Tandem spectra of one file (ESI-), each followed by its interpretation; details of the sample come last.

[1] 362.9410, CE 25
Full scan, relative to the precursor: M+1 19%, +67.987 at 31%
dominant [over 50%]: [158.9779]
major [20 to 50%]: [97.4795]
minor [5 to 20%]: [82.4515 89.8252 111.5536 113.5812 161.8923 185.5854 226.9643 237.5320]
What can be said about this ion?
Likely inorganic or metal-containing ion. This scan alone may not settle the call. Confidence 0.78. Retention time: 1337 s.

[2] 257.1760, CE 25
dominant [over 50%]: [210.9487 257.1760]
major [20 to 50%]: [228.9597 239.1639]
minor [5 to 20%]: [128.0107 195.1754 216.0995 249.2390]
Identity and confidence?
Best ion formula, uncertain: C14H25O4-. The spectrum may be mixed. Retention time: 1341 s.

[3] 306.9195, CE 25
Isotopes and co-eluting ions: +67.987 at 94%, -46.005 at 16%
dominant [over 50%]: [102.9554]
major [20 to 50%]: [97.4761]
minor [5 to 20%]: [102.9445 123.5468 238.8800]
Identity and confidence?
Probably not a sample metabolite as such: salt cluster ion, C4H4O8ClNa4-. This scan alone may not settle the call. Confidence 0.95. Retention time: 1336 s.

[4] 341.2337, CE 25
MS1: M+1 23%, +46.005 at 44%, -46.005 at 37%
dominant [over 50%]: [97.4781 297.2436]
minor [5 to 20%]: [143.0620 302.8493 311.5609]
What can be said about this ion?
Best ion formula, uncertain: C19H33O5-. Much of the strong signal is not assigned to this ion. Retention time: 1343 s.

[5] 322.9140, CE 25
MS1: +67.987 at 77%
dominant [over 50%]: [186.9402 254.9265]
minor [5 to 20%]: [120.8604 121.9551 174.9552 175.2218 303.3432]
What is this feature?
Probably not a sample metabolite as such: salt cluster ion, C2H6O7F3Na2K2-. Confidence 0.97. Retention time: 1335 s.

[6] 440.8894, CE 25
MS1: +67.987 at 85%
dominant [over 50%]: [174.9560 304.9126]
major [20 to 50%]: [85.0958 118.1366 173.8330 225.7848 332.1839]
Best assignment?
Likely inorganic or metal-containing ion. Confidence 0.65. Retention time: 1338 s.

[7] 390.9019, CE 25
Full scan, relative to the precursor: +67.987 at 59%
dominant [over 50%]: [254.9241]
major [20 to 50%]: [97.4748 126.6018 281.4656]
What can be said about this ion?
Probably not a sample metabolite as such: salt cluster ion, C2H7N2O13Na2K2-. This scan alone may not settle the call. Confidence 0.95. Retention time: 1339 s.

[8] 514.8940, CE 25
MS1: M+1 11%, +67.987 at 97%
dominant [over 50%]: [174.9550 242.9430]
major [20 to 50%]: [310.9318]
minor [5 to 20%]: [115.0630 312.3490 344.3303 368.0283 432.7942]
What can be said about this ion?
Likely inorganic or metal-containing ion. Confidence 0.80. Retention time: 1339 s.

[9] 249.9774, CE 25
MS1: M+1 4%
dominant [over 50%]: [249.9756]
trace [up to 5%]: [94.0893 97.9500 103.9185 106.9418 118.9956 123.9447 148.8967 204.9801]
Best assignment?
Likely inorganic or metal-containing ion. Confidence 0.80. Retention time: 1334 s.

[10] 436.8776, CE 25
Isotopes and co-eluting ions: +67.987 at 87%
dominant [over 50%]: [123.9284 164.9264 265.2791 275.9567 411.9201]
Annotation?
Likely inorganic or metal-containing ion. Confidence 0.65. Retention time: 1335 s.

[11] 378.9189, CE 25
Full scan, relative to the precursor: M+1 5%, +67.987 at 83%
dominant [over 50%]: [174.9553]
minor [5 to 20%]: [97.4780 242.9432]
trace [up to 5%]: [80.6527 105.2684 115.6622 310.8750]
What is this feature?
Likely inorganic or metal-containing ion. Confidence 0.80. Retention time: 1337 s.

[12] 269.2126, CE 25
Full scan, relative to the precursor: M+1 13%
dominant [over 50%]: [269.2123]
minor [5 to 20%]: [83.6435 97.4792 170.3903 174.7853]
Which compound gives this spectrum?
Best ion formula, uncertain: C16H29O3-. This scan alone may not settle the call. Retention time: 1340 s.

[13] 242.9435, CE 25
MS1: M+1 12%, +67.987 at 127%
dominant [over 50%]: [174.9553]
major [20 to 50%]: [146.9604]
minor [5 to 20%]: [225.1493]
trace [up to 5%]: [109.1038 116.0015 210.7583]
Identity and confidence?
Likely inorganic or metal-containing ion. This scan alone may not settle the call. Confidence 0.78. Retention time: 1337 s.

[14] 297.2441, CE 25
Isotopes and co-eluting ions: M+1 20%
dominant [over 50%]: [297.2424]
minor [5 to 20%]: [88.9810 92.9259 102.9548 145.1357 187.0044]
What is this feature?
Best ion formula, uncertain: C18H33O3-. This scan alone may not settle the call. Retention time: 1337 s.

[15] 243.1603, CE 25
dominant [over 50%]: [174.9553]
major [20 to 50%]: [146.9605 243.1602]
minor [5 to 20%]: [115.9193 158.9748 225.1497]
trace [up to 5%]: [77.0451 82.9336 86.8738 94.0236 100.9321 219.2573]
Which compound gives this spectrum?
Best ion formula, uncertain: C13H23O4-. Much of the strong signal is not assigned to this ion. The spectrum may be mixed. Retention time: 1336 s.

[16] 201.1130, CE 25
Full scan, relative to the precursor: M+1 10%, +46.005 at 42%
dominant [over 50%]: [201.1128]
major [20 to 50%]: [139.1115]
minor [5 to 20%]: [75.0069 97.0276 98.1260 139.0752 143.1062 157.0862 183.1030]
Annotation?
Best ion formula, uncertain: C10H17O4-. Retention time: 1333 s.

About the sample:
Species: Homo sapiens
Instrument: Thermo Q Exactive Orbitrap
Sample metadata: a blank or control run
This injection: strain: RCC4; material: renal cancer cells; method: negative ion mode; medium: DMEM with 10% fetal bovine serum; genotype: control shRNA (shNC); extract: methanol-chloroform lipid extraction
Study: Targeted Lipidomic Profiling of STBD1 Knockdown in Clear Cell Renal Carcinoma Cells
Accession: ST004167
